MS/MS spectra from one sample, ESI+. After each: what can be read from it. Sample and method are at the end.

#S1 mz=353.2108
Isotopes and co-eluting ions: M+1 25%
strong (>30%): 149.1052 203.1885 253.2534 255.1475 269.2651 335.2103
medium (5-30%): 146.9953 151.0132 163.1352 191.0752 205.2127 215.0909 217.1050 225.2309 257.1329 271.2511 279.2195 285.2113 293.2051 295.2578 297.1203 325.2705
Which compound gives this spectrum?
Ion formula probably C23H29O3+. Another ion of the same compound would help confirm this. Much of the strong signal is not assigned to this ion. RT = 95.4 min Collision energy 35.

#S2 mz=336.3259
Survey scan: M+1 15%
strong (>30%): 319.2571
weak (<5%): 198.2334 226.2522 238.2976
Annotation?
Ion formula probably C22H42NO+. A better scan would help confirm this. Much of the strong signal is not assigned to this ion. RT = 101.6 min Collision energy 35.

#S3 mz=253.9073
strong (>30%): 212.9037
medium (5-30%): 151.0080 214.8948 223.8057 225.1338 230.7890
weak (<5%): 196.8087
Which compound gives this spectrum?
Reads as inorganic or metal-containing ion. Estimated probability 0.65. RT = 105.2 min Collision energy 35.

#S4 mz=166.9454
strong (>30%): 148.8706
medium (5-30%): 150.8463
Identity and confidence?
Reads as inorganic or metal-containing ion. Estimated probability 0.80. RT = 105.6 min Collision energy 35.

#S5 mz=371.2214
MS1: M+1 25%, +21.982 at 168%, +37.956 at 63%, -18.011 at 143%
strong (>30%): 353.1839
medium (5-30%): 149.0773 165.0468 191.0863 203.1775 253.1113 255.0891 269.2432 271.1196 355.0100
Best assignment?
Ion formula probably C23H31O4+. A better scan would help confirm this. Much of the strong signal is not assigned to this ion. RT = 95.4 min Collision energy 35.

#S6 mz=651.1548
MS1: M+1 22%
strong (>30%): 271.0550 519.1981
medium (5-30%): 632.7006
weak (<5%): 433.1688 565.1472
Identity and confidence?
Composition C29H31O17+; not identified further. A better scan would help confirm this. Estimated probability 0.98. RT = 93.6 min Collision energy 35.

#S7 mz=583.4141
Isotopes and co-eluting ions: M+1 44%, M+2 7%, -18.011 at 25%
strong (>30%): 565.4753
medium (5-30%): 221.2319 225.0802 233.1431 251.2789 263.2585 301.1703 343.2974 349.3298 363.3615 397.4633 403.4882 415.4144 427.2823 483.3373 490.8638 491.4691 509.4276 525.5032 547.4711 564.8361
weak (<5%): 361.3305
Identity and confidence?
Ion formula probably C40H55O3+. Another ion of the same compound would help confirm this. Much of the strong signal is not assigned to this ion. RT = 94.0 min Collision energy 35.

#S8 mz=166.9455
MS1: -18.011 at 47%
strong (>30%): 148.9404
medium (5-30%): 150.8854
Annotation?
Reads as inorganic or metal-containing ion. A better scan would help confirm this. Estimated probability 0.78. RT = 105.6 min Collision energy 35.

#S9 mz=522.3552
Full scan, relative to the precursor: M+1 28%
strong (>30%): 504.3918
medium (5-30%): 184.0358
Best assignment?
Ion formula probably C26H53NO7P+. A better scan would help confirm this. Much of the strong signal is not assigned to this ion. RT = 93.4 min Collision energy 35.

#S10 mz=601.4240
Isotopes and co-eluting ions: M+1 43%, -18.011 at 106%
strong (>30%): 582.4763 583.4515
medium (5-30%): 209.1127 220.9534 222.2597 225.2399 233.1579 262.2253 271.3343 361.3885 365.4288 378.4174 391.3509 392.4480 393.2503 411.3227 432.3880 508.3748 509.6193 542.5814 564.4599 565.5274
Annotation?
Ion formula probably C40H57O4+. A better scan would help confirm this. Much of the strong signal is not assigned to this ion. RT = 94.0 min Collision energy 35.

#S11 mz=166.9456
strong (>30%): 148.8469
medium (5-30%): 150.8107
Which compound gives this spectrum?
Reads as inorganic or metal-containing ion. A better scan would help confirm this. Estimated probability 0.78. RT = 105.5 min Collision energy 35.

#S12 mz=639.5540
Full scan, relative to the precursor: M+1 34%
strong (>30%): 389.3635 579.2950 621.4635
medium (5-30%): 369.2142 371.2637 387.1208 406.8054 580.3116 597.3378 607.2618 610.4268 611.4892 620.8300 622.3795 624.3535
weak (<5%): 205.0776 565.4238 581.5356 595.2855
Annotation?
Ion formula probably C39H75O6+. A better scan would help confirm this. Much of the strong signal is not assigned to this ion. RT = 96.6 min Collision energy 35.

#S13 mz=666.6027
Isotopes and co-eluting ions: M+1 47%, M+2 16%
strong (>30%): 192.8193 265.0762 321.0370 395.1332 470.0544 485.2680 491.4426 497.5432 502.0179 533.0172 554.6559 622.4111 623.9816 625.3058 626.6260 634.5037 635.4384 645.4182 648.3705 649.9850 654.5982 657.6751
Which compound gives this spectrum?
Ion formula probably C41H80NO5+. A better scan would help confirm this. Much of the strong signal is not assigned to this ion. RT = 105.1 min Collision energy 35.

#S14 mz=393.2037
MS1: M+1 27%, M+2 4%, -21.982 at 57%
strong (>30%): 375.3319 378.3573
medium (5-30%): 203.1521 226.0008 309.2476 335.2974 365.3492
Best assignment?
Ion formula probably C23H30NaO4+. Another ion of the same compound would help confirm this. Much of the strong signal is not assigned to this ion. RT = 95.3 min Collision energy 35.

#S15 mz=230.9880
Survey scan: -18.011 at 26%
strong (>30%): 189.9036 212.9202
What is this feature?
Reads as inorganic or metal-containing ion. Estimated probability 0.65. RT = 105.2 min Collision energy 35.

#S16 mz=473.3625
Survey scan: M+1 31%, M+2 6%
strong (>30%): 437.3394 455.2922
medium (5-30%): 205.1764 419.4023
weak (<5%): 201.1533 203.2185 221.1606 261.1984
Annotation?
Ion formula probably C30H49O4+. Much of the strong signal is not assigned to this ion. RT = 97.1 min Collision energy 35.

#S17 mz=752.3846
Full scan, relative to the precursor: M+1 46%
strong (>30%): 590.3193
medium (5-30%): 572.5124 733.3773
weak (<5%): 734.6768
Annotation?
Formula candidates: C38H58NO14+ (score 0.11, explains 38%). RT = 93.2 min Collision energy 35.

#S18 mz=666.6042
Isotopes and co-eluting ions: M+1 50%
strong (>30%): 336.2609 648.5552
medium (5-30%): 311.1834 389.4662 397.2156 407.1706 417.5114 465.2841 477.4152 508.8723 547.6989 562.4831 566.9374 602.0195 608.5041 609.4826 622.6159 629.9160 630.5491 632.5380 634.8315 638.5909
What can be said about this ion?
Mass differences fit CO2 to 622.6159. Ion formula probably C41H80NO5+. A better scan would help confirm this. Much of the strong signal is not assigned to this ion. RT = 98.1 min Collision energy 35.

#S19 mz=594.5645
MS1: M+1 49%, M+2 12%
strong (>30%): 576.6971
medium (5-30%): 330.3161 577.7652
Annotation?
Reads as inorganic or metal-containing ion. A better scan would help confirm this. Estimated probability 0.78. RT = 104.9 min Collision energy 35.

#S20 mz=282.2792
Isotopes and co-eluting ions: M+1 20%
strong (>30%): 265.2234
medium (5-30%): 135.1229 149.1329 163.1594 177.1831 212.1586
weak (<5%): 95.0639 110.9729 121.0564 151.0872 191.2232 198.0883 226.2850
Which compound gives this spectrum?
Ion formula probably C18H36NO+. Much of the strong signal is not assigned to this ion. RT = 104.9 min Collision energy 35.

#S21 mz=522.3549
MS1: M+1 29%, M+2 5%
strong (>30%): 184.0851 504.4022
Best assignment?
Ion formula probably C26H53NO7P+. A better scan would help confirm this. Much of the strong signal is not assigned to this ion. RT = 93.4 min Collision energy 35.

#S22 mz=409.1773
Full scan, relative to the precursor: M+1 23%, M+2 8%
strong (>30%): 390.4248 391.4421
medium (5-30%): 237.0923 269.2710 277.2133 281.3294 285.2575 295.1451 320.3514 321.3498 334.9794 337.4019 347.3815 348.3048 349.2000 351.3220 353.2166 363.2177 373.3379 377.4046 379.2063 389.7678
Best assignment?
Ion formula probably C23H30KO4+. Another ion of the same compound would help confirm this. Much of the strong signal is not assigned to this ion. RT = 95.6 min Collision energy 35.

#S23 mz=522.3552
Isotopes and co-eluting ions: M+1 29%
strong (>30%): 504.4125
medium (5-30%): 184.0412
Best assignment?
Ion formula probably C26H53NO7P+. A better scan would help confirm this. Much of the strong signal is not assigned to this ion. RT = 93.3 min Collision energy 35.

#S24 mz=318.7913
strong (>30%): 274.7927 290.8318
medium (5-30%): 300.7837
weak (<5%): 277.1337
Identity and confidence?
Reads as inorganic or metal-containing ion. Estimated probability 0.65. RT = 105.4 min Collision energy 35.

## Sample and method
Listed for the study as a whole: Petroselinum crispum, blank sample
MS platform: LTQ-FT (Thermo Fisher Scientific)
Sample: tissue: shoot; treatment: cultivation shelf grown, 34S labeled; organism: Petroselinum crispum; cultivar: Paramount
Title: LC-MS analysis of parsley
